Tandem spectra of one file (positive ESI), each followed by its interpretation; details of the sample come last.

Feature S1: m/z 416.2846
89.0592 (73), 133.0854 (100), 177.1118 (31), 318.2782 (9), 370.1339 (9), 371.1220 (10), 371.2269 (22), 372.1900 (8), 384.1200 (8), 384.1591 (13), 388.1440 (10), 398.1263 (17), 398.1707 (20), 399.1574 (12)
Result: Ion formula probably C18H42NO9+. Class: Organooxygen compounds. It comes off at 3.2 min.
Possible structures for C18H38O9 [M+NH4]+ (probability): 30% 3,6,9,12,15,18,21,24-octaoxahexacosan-1-ol, CCOCCOCCOCCOCCOCCOCCOCCOCCO | 70% other
Annotated peaks: 371.2269: C16H35O9+ | 177.1118: C8H17O4+ | 133.0854: C6H13O3+ | 89.0592: C4H9O2+

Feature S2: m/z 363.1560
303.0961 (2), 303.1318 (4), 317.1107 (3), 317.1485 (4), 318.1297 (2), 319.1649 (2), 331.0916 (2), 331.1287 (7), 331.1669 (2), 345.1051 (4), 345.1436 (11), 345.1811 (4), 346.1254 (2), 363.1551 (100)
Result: Neutral losses: H2O to 345.1436, CH4O to 331.1287, CO2 to 319.1649. It comes off at 3.2 min.

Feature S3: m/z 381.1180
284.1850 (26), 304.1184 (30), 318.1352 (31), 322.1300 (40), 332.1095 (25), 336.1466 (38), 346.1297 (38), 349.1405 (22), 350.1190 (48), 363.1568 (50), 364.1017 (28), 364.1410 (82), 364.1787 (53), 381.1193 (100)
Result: Likely metal adduct ion. It comes off at 3.2 min.

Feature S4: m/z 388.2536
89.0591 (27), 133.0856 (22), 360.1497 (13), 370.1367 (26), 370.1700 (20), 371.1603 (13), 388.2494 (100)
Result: Ion formula probably C16H38NO9+. This scan alone may not settle the call. It comes off at 3.2 min.

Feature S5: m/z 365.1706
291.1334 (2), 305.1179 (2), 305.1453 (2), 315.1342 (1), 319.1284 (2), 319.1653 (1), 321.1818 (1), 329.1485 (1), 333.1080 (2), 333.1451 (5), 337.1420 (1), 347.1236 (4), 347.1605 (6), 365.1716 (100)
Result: Neutral losses: 2 H2O to 329.1485, CH2O2 to 319.1653, C2H6O to 319.1284. It comes off at 3.3 min.

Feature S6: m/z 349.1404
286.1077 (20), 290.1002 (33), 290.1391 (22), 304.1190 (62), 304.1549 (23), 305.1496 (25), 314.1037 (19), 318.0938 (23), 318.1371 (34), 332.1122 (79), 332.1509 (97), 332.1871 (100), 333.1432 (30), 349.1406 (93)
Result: Ion formula probably C20H22NaO4+. Possibly formed in the source. It comes off at 3.3 min.

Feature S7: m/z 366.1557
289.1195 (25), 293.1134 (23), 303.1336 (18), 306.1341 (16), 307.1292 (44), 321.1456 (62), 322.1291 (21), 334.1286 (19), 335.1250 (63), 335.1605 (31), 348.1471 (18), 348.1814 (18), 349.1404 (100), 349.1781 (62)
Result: Likely calcium adduct ion: CaC15H29NO5Na+. It comes off at 3.3 min.

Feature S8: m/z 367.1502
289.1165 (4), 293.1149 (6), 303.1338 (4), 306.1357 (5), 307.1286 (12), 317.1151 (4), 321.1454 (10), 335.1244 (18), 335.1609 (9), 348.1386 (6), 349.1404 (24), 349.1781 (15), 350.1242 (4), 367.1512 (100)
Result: Neutral losses: CH4O to 335.1244, C2H4O2 to 307.1286, CH2O2 + H2O to 303.1338. It comes off at 3.3 min.

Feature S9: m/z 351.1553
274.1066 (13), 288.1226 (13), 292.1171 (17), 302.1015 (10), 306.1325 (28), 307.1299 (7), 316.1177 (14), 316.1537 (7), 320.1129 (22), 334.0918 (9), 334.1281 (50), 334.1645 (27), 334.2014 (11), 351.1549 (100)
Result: Ion formula probably C17H23N2O6+. This scan alone may not settle the call. It comes off at 3.4 min.
Annotated peaks: 351.1549: C17H23N2O6+ (precursor) | 334.1281: C17H20NO6+ | 306.1325: C16H20NO5+ | 302.1015: C16H16NO5+ | 292.1171: C15H18NO5+ | 288.1226: C16H18NO4+ | 274.1066: C15H16NO4+

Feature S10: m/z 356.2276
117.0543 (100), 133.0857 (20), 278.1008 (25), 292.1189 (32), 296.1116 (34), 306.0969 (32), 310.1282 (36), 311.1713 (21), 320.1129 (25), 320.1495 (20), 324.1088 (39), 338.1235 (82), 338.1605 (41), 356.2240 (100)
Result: Fragments with one fitting formula: 133.0857 C6H13O3+, 117.0543 C5H9O3+. Commonly read as 133.0857 (polyethylene glycol unit), though other structures fit. It comes off at 3.4 min.

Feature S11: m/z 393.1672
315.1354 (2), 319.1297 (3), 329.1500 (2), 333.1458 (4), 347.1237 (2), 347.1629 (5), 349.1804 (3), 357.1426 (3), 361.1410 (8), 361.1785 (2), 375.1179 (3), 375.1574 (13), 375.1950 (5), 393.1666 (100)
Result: Ion formula probably C22H26NaO5+. This scan alone may not settle the call. It comes off at 3.4 min.

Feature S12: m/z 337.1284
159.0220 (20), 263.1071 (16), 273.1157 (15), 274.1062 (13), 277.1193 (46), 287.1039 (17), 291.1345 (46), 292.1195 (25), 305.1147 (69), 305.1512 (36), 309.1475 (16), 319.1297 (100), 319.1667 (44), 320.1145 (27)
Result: Likely metal adduct ion. It comes off at 3.4 min.

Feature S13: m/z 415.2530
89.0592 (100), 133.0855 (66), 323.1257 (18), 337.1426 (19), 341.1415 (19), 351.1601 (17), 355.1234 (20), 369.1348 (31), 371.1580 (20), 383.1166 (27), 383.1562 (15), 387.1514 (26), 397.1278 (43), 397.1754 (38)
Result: Likely Nonaethylene glycol, OCCOCCOCCOCCOCCOCCOCCOCCOCCO or a close isomer (C18H38O10, [M+H]+). It comes off at 3.5 min.

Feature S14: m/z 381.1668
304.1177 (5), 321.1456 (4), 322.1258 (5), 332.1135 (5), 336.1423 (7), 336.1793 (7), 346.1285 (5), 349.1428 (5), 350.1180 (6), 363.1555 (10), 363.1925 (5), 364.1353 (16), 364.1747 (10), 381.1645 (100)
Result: Neutral losses: H2O to 363.1555, H2O + NH3 to 346.1285, C2H4O2 to 321.1456. It comes off at 3.5 min.

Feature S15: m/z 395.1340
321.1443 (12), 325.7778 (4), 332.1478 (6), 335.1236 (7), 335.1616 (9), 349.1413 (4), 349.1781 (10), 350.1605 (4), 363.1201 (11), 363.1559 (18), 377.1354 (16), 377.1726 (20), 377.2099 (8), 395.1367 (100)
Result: Ion formula probably C19H23O9+. This scan alone may not settle the call. It comes off at 3.6 min.

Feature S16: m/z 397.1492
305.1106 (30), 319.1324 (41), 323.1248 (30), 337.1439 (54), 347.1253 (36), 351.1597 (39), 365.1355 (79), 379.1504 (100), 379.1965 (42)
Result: Likely metal adduct ion. It comes off at 3.6 min.

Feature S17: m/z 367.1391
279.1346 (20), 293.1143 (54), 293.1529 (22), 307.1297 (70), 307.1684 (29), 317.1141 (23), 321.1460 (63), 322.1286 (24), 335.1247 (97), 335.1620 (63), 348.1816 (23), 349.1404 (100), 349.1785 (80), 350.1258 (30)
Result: Likely metal adduct ion. It comes off at 3.6 min.

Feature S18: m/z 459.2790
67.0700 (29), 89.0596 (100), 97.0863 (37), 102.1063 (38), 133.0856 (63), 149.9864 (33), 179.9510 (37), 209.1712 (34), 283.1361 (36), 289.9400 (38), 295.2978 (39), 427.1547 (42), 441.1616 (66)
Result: [M+H]+ of C20H42O11, probably decaethylene glycol, OCCOCCOCCOCCOCCOCCOCCOCCOCCOCCO. It comes off at 3.6 min.

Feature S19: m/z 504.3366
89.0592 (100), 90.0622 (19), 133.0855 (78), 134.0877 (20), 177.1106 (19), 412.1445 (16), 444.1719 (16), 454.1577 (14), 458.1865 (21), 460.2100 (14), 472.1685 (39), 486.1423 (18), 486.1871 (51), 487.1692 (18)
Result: Ion formula probably C22H50NO11+. This scan alone may not settle the call. It comes off at 3.7 min.

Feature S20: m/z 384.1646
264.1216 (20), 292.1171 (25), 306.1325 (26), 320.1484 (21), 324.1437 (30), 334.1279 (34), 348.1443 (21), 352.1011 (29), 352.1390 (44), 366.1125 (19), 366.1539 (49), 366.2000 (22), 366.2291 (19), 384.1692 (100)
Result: Ion formula probably C18H26NO8+. It comes off at 3.7 min.

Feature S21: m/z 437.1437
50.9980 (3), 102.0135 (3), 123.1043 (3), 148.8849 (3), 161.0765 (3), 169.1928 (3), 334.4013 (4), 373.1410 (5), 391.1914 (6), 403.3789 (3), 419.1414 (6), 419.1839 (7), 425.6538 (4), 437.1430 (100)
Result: Ion formula probably C21H25O10+. This scan alone may not settle the call. It comes off at 3.7 min.

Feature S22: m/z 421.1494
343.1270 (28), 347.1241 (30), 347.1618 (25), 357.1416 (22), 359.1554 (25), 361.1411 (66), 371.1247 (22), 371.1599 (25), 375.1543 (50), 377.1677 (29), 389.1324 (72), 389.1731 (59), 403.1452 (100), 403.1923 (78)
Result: Ion formula probably C21H25O9+. This scan alone may not settle the call. It comes off at 3.8 min.

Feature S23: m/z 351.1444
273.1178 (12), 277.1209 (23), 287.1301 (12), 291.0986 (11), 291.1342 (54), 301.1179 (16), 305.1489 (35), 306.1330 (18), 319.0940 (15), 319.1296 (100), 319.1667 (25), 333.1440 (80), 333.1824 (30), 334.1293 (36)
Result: Ion formula probably C18H23O7+. This scan alone may not settle the call. It comes off at 3.8 min.

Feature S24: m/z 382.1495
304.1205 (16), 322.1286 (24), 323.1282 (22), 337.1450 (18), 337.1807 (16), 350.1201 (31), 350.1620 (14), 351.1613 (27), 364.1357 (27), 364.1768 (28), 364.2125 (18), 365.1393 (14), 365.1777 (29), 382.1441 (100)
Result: Neutral losses: C2H4O2 to 322.1286. It comes off at 3.9 min.

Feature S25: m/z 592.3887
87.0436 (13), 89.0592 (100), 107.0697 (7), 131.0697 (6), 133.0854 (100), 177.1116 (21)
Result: Likely formula C26H54O13 ([M+NH4]+, ion C26H58NO13+). It comes off at 4.0 min.
Possible structures for C26H54O13 [M+NH4]+ (probability): 43% CCOCCOCCOCCOCCOCCOCCOCCOCCOCCOCCOCCOCCO | 5% OCCOCCOCCOCCOCCOCCCCOCCOCCOCCOCCOCCOCCO | 52% other
Annotated peaks: 177.1116: C8H17O4+ | 133.0854: C6H13O3+ | 131.0697: C6H11O3+ | 107.0697: C4H11O3+ | 89.0592: C4H9O2+ | 87.0436: C4H7O2+

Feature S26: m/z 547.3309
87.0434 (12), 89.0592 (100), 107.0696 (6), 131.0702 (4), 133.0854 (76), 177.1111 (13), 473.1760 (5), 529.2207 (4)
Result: [M+H]+ of C24H50O13, probably dodecaethylene glycol, OCCOCCOCCOCCOCCOCCOCCOCCOCCOCCOCCOCCO. Class: Organooxygen compounds. It comes off at 4.0 min.
Possible structures for C24H50O13 [M+H]+ (probability): 81% dodecaethylene glycol, OCCOCCOCCOCCOCCOCCOCCOCCOCCOCCOCCOCCO | 19% other
Annotated peaks: 177.1111: C8H17O4+ (*CCOCCOCCOCCO) | 133.0854: C6H13O3+ (*CCOCCOCCO) | 131.0702: C6H11O3+ | 107.0696: C4H11O3+ (*OCCOCCO) | 89.0592: C4H9O2+ (*CCOCCO) | 87.0434: C4H7O2+

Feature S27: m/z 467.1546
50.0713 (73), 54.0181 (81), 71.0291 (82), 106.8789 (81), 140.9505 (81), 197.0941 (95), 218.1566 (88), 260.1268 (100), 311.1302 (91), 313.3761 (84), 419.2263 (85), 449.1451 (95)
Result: Ion formula probably C22H27O11+. This scan alone may not settle the call. It comes off at 4.1 min.

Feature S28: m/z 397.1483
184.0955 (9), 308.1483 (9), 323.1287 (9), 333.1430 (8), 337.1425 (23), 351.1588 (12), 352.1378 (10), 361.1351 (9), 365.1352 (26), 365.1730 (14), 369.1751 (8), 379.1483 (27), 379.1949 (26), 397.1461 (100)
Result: Ion formula probably C19H25O9+. This ion alone may not settle the call. It comes off at 4.1 min.

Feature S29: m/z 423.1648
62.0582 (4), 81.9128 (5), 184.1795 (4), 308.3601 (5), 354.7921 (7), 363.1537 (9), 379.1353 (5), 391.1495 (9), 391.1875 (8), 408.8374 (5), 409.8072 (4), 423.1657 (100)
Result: Ion formula probably C21H27O9+. This scan alone may not settle the call. It comes off at 4.2 min.

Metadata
Source given for the study: environmental samples
Mass spectrometer: Q Exactive
Material: deep seawater dissolved organic matter
Setting: California Current Ecosystem, deep water (>500 m)
Title: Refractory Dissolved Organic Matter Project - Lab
